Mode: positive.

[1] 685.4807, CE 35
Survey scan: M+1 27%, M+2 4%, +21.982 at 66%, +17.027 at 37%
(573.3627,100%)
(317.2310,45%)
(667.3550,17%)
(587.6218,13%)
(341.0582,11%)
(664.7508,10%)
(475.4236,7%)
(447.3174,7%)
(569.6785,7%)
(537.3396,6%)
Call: Best ion formula, uncertain: C38H70O8P+. A better scan would help confirm this. Some main peaks are unassigned, so the spectrum may be mixed. RT 37.0 min.

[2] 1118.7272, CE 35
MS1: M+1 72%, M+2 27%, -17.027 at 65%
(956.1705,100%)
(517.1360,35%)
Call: Best ion formula, uncertain: C60H96N9O11+. Another ion of the same compound would help confirm this. Some main peaks are unassigned, so the spectrum may be mixed. RT 37.1 min.

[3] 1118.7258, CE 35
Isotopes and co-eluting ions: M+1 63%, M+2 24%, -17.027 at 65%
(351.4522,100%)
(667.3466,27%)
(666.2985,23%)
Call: Best ion formula, uncertain: C60H96N9O11+. Another ion of the same compound would help confirm this. Some main peaks are unassigned, so the spectrum may be mixed. RT 37.2 min.

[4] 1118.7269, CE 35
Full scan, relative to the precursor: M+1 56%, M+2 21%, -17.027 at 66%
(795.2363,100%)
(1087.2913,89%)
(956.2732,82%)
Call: Best ion formula, uncertain: C60H96N9O11+. Another ion of the same compound would help confirm this. Some main peaks are unassigned, so the spectrum may be mixed. RT 37.3 min.

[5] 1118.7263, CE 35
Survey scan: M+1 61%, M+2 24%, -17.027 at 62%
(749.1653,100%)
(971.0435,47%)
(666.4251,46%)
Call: Best ion formula, uncertain: C60H96N9O11+. Another ion of the same compound would help confirm this. Some main peaks are unassigned, so the spectrum may be mixed. RT 37.4 min.

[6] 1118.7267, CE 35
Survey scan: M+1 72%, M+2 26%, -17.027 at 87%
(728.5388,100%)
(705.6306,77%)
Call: Best ion formula, uncertain: C60H96N9O11+. Another ion of the same compound would help confirm this. (p = 0.66). RT 37.4 min.

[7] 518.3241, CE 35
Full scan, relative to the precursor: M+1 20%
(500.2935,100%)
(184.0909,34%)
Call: Best ion formula, uncertain: C26H49NO7P+. A better scan would help confirm this. (p = 0.69). RT 37.5 min.

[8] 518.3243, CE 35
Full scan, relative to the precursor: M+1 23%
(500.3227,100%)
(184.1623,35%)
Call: Best ion formula, uncertain: C26H49NO7P+. A better scan would help confirm this. Some main peaks are unassigned, so the spectrum may be mixed. RT 37.5 min.

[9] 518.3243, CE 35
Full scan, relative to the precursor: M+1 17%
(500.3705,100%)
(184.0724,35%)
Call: Best ion formula, uncertain: C26H49NO7P+. A better scan would help confirm this. Some main peaks are unassigned, so the spectrum may be mixed. RT 37.5 min.

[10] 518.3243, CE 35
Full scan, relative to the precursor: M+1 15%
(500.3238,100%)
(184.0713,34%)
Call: Best ion formula, uncertain: C26H49NO7P+. A better scan would help confirm this. Some main peaks are unassigned, so the spectrum may be mixed. RT 37.6 min.

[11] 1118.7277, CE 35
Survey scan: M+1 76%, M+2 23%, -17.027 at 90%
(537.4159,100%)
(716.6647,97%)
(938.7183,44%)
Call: Best ion formula, uncertain: C60H96N9O11+. Another ion of the same compound would help confirm this. RT 37.6 min.

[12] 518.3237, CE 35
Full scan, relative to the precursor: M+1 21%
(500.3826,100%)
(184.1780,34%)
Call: Composition C26H49NO7P+; not identified further. A better scan would help confirm this. Some main peaks are unassigned, so the spectrum may be mixed. RT 37.6 min.

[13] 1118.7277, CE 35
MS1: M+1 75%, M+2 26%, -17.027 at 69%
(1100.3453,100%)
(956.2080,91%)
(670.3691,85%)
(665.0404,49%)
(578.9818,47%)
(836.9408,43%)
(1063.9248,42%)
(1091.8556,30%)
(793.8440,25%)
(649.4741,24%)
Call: Best ion formula, uncertain: C60H96N9O11+. Another ion of the same compound would help confirm this. Some main peaks are unassigned, so the spectrum may be mixed. RT 37.8 min.

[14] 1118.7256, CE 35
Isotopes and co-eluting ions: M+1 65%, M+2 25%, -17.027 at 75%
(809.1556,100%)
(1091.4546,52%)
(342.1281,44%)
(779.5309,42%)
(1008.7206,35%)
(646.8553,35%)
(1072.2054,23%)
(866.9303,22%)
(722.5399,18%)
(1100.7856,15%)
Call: Best ion formula, uncertain: C60H96N9O11+. Another ion of the same compound would help confirm this. Some main peaks are unassigned, so the spectrum may be mixed. RT 38.3 min.

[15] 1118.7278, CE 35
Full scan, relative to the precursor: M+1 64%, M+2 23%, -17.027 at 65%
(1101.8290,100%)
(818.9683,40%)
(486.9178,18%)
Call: Best ion formula, uncertain: C60H96N9O11+. Another ion of the same compound would help confirm this. Some main peaks are unassigned, so the spectrum may be mixed. RT 38.4 min.

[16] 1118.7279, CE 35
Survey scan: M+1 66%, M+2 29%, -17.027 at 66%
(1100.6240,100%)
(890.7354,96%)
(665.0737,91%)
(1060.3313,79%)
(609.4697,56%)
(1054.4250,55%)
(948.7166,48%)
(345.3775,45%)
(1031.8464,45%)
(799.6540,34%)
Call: Best ion formula, uncertain: C60H96N9O11+. Another ion of the same compound would help confirm this. Some main peaks are unassigned, so the spectrum may be mixed. RT 39.0 min.

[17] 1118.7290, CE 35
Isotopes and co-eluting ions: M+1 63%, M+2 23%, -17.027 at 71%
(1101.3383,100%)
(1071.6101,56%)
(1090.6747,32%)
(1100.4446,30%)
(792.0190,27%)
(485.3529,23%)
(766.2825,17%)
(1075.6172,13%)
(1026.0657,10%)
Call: Best ion formula, uncertain: C60H96N9O11+. Another ion of the same compound would help confirm this. Some main peaks are unassigned, so the spectrum may be mixed. RT 39.8 min.

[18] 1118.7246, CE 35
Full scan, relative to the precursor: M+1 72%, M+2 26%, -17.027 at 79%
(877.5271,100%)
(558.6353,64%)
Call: Best ion formula, uncertain: C60H96N9O11+. Another ion of the same compound would help confirm this. (p = 0.82). RT 40.0 min.

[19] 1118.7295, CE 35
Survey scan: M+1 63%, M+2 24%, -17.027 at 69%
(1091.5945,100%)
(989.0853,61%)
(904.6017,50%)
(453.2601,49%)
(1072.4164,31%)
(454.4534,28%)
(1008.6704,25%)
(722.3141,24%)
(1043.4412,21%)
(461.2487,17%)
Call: Best ion formula, uncertain: C60H96N9O11+. Another ion of the same compound would help confirm this. Some main peaks are unassigned, so the spectrum may be mixed. RT 40.3 min.

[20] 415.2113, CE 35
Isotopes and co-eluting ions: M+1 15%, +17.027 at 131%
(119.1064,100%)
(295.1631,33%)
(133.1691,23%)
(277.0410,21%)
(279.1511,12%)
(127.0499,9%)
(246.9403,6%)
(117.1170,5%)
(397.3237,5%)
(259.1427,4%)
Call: Best ion formula, uncertain: C24H31O6+. Another ion of the same compound would help confirm this. (p = 0.82). RT 40.5 min.
Peak assignments: 119.1064 C6H15O2+

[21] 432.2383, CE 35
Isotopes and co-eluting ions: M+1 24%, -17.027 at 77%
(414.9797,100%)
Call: Best ion formula, uncertain: C24H34NO6+. A better scan would help confirm this. Some main peaks are unassigned, so the spectrum may be mixed. RT 40.5 min.

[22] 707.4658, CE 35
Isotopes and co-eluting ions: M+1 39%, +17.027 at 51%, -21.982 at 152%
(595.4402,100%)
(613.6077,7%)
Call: Tentatively the lipid PA 35:3 (C38H69O8P, [M+Na]+). Another ion of the same compound would help confirm this. (p = 0.65). RT 41.3 min.

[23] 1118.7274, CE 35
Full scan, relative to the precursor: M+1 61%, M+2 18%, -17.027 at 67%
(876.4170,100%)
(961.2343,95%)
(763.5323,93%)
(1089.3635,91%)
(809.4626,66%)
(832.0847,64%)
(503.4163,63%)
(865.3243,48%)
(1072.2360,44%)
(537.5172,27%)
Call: Best ion formula, uncertain: C60H96N9O11+. Another ion of the same compound would help confirm this. Some main peaks are unassigned, so the spectrum may be mixed. RT 41.4 min.

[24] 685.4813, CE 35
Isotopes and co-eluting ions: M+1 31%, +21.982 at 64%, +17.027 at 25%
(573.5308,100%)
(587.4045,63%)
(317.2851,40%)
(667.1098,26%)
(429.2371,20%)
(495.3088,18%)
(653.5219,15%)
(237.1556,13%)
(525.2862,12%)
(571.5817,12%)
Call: Best ion formula, uncertain: C38H70O8P+. A better scan would help confirm this. Some main peaks are unassigned, so the spectrum may be mixed. RT 41.6 min.

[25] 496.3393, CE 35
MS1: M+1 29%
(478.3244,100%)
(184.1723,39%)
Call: Best ion formula, uncertain: C24H51NO7P+. A better scan would help confirm this. RT 41.8 min.

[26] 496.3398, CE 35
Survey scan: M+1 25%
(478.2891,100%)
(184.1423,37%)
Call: Best ion formula, uncertain: C24H51NO7P+. A better scan would help confirm this. Some main peaks are unassigned, so the spectrum may be mixed. RT 41.8 min.

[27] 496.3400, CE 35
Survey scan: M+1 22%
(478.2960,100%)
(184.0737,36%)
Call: Best ion formula, uncertain: C24H51NO7P+. Some main peaks are unassigned, so the spectrum may be mixed. RT 41.9 min.

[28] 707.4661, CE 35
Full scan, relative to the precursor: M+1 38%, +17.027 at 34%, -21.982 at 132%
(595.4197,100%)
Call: Best ion formula, uncertain: C38H69NaO8P+. Another ion of the same compound would help confirm this. RT 42.2 min.

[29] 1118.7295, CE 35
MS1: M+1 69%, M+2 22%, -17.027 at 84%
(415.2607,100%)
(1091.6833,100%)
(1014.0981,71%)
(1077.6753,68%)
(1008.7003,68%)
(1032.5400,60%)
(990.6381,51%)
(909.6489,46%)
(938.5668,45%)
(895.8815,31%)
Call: Best ion formula, uncertain: C60H96N9O11+. Another ion of the same compound would help confirm this. (p = 0.71). RT 42.2 min.

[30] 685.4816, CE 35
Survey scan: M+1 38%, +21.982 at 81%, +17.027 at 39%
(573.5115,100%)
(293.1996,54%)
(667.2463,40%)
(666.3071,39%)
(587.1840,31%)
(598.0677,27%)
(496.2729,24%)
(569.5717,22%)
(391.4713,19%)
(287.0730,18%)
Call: Best ion formula, uncertain: C38H70O8P+. A better scan would help confirm this. Some main peaks are unassigned, so the spectrum may be mixed. RT 42.3 min.

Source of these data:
Organism listed for the study: Brassica oleracea var. capitata
Mass spectrometer: LTQ-FT (Thermo Fisher Scientific)
Sample: tissue: leaf; organism: Brassica oleracea var. capitata; cultivar: Hatukoi
Dataset: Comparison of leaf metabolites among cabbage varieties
